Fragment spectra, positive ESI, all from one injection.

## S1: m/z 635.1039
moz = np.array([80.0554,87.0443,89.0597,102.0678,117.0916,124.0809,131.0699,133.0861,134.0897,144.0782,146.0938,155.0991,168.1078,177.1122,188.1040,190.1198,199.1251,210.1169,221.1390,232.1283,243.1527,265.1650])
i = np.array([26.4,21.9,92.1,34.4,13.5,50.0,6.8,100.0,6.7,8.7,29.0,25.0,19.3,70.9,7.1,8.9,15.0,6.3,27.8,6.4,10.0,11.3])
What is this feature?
Small ions: 117.0916 C6H13O2+, 89.0597 C4H9O2+, 87.0443 C4H7O2+. Commonly read as 89.0597 (polyethylene glycol unit), though other structures fit. It comes off at 4.5 min.

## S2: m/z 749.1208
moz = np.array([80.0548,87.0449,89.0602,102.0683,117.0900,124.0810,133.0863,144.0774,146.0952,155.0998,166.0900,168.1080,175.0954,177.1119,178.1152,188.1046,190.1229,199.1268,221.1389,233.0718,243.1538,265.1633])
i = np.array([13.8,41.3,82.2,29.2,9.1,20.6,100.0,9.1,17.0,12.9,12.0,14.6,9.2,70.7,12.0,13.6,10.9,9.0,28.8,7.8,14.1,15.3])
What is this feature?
Small ions: 89.0602 C4H9O2+, 87.0449 C4H7O2+. Commonly read as 89.0602 (polyethylene glycol unit), though other structures fit. It comes off at 4.5 min.

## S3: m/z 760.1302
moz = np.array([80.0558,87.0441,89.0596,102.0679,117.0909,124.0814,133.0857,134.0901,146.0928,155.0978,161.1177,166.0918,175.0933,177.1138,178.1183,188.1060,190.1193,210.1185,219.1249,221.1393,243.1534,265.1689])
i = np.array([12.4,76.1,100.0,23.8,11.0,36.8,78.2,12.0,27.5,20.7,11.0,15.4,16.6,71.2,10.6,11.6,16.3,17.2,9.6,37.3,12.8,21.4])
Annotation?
Small ions: 161.1177 C8H17O3+, 89.0596 C4H9O2+, 87.0441 C4H7O2+. Commonly read as 89.0596 (polyethylene glycol unit), though other structures fit. It comes off at 4.6 min.

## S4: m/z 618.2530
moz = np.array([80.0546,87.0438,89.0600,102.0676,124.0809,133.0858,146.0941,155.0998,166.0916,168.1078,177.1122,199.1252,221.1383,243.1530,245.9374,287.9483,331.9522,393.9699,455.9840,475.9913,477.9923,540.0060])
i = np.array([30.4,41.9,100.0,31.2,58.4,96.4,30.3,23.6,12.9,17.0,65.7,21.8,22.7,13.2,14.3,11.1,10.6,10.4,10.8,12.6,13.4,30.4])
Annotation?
Small ions: 89.0600 C4H9O2+, 87.0438 C4H7O2+. Commonly read as 89.0600 (polyethylene glycol unit), though other structures fit. It comes off at 4.6 min.

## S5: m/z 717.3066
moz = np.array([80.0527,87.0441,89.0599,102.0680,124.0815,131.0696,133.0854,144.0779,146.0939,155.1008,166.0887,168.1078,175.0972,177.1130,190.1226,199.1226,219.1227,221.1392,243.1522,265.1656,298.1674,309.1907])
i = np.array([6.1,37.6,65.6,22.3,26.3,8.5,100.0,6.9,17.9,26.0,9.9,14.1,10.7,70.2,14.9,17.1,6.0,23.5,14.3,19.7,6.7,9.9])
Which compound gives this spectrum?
Small ions: 89.0599 C4H9O2+, 87.0441 C4H7O2+. Commonly read as 89.0599 (polyethylene glycol unit), though other structures fit. It comes off at 4.6 min.

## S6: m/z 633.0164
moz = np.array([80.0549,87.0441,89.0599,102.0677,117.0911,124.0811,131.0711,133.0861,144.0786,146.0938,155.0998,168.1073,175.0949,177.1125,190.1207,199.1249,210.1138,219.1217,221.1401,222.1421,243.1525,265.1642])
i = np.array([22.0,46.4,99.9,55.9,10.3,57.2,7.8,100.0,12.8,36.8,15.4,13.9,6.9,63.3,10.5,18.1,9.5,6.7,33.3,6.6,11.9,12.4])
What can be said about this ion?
Small ions: 117.0911 C6H13O2+, 89.0599 C4H9O2+, 87.0441 C4H7O2+. Commonly read as 89.0599 (polyethylene glycol unit), though other structures fit. It comes off at 4.6 min.

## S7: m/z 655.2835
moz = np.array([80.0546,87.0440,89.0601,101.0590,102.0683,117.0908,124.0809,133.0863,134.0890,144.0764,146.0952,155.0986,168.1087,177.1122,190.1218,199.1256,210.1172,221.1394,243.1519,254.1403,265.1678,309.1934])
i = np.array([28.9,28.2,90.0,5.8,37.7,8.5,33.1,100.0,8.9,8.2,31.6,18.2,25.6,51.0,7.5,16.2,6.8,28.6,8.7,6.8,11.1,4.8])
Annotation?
Small ions: 89.0601 C4H9O2+, 87.0440 C4H7O2+. Commonly read as 89.0601 (polyethylene glycol unit), though other structures fit. It comes off at 4.6 min.

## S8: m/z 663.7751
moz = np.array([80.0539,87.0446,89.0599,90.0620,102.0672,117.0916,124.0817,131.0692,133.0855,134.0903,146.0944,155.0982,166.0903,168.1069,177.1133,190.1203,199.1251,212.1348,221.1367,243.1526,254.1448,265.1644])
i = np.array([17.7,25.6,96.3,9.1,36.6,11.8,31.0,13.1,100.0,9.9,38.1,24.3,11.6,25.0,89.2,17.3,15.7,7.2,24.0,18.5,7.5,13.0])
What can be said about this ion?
Small ions: 117.0916 C6H13O2+, 89.0599 C4H9O2+, 87.0446 C4H7O2+. Commonly read as 89.0599 (polyethylene glycol unit), though other structures fit. It comes off at 4.6 min.

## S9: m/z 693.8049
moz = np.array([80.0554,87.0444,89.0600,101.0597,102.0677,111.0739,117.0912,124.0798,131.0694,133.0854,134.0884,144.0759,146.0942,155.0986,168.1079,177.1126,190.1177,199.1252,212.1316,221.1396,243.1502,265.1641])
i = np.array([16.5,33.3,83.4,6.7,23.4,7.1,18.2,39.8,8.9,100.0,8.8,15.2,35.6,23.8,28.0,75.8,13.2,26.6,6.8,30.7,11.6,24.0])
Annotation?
Small ions: 144.0759 C5H10N3O2+, 117.0912 C6H13O2+, 89.0600 C4H9O2+, 87.0444 C4H7O2+. Commonly read as 89.0600 (polyethylene glycol unit), though other structures fit. It comes off at 4.6 min.

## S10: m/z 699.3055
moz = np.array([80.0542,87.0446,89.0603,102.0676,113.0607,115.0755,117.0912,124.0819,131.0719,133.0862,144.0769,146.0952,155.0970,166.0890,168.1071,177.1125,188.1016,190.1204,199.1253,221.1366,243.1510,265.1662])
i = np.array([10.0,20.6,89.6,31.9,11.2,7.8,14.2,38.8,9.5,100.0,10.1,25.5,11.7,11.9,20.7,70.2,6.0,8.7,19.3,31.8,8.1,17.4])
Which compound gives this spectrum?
Small ions: 117.0912 C6H13O2+, 115.0755 C6H11O2+, 89.0603 C4H9O2+, 87.0446 C4H7O2+. Commonly read as 89.0603 (polyethylene glycol unit), though other structures fit. It comes off at 4.6 min.

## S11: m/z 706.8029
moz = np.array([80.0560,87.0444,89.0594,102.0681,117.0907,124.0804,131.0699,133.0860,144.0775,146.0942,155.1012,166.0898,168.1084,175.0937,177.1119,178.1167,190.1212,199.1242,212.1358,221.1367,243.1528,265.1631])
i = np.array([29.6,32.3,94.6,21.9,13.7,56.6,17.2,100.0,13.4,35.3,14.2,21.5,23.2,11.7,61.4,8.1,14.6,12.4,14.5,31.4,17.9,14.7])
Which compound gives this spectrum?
Small ions: 89.0594 C4H9O2+, 87.0444 C4H7O2+. Commonly read as 89.0594 (polyethylene glycol unit), though other structures fit. It comes off at 4.6 min.

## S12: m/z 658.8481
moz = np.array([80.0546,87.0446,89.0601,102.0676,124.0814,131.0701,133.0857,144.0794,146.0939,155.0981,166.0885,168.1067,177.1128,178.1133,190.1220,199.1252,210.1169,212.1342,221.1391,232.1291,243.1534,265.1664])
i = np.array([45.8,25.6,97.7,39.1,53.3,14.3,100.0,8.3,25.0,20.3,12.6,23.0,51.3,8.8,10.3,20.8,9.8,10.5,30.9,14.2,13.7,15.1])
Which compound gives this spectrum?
Small ions: 89.0601 C4H9O2+, 87.0446 C4H7O2+. Commonly read as 89.0601 (polyethylene glycol unit), though other structures fit. It comes off at 4.7 min.

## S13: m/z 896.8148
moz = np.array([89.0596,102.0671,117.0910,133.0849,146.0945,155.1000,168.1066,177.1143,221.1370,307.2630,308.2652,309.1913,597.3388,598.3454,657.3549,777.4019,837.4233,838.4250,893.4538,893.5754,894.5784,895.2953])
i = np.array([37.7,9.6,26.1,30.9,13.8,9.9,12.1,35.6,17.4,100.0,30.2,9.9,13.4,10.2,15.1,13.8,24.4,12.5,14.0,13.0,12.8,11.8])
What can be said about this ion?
Small ions: 117.0910 C6H13O2+, 89.0596 C4H9O2+. Commonly read as 89.0596 (polyethylene glycol unit), though other structures fit. It comes off at 6.5 min.

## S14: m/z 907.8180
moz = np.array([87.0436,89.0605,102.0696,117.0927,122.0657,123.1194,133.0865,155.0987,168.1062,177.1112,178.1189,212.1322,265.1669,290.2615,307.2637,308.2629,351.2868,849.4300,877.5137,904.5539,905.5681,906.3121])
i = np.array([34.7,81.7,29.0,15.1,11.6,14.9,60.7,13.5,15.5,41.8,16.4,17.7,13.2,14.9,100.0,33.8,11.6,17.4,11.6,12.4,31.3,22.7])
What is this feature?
Small ions: 89.0605 C4H9O2+, 87.0436 C4H7O2+. Commonly read as 89.0605 (polyethylene glycol unit), though other structures fit. It comes off at 6.5 min.

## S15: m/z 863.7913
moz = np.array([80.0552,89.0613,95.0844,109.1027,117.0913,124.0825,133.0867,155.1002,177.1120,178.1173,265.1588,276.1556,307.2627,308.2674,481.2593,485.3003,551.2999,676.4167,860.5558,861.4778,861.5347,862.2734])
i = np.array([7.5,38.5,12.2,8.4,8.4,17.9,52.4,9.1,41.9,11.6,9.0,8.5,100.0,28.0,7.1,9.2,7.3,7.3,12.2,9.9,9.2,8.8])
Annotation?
Small ions: 117.0913 C6H13O2+. It comes off at 6.5 min.

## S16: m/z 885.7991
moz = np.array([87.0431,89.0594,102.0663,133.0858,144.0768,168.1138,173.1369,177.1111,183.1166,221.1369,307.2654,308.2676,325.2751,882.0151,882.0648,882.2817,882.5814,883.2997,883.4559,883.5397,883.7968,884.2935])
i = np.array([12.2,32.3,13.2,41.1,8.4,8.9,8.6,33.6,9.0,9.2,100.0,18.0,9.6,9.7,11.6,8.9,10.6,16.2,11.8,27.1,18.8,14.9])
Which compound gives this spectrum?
Small ions: 89.0594 C4H9O2+, 87.0431 C4H7O2+. Commonly read as 89.0594 (polyethylene glycol unit), though other structures fit. It comes off at 6.5 min.

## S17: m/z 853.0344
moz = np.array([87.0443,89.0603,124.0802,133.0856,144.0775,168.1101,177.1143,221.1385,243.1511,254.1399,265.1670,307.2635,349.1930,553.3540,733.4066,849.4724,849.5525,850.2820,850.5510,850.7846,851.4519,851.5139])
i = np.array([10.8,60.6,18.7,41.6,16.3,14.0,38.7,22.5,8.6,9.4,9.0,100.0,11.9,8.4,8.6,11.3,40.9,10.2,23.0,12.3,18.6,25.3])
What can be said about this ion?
Small ions: 89.0603 C4H9O2+, 87.0443 C4H7O2+. Commonly read as 89.0603 (polyethylene glycol unit), though other structures fit. It comes off at 6.5 min.

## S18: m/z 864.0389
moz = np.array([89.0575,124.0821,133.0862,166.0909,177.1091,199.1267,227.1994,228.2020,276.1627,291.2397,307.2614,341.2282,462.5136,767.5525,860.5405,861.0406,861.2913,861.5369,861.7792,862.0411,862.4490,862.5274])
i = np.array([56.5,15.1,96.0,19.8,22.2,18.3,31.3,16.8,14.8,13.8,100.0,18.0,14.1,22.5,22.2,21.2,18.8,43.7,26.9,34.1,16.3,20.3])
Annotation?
Unknown. It comes off at 6.5 min.

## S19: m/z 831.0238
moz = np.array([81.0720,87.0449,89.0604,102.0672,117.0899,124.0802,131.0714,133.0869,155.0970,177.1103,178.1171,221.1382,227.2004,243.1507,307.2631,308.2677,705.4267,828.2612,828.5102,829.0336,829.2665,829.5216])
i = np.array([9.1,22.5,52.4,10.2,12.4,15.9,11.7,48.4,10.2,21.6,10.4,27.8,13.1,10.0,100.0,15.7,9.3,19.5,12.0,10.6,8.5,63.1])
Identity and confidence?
Small ions: 89.0604 C4H9O2+, 87.0449 C4H7O2+. Commonly read as 89.0604 (polyethylene glycol unit), though other structures fit. It comes off at 6.5 min.

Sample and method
Organism: Homo sapiens
MS platform: maXis
Study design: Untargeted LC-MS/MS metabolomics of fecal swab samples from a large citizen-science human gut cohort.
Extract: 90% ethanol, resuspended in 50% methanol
Clinical group: healthy
Material: feces
Study: AmericanGut3K dataset
Accession: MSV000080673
